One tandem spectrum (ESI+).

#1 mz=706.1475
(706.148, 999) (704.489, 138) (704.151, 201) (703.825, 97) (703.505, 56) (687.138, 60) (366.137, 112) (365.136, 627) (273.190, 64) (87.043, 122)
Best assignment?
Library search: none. No confident formula. Low-mass fragments fit 87.043 C4H7O2+. Observed at 10.4 min.

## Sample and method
Organism or sample type: Homo sapiens
Instrument: maXis
Study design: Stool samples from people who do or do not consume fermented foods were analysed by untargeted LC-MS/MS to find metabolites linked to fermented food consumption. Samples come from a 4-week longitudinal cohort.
Material: feces
Data set: Danone fermentation study
Tags: fecal, fermentation, fermented foods
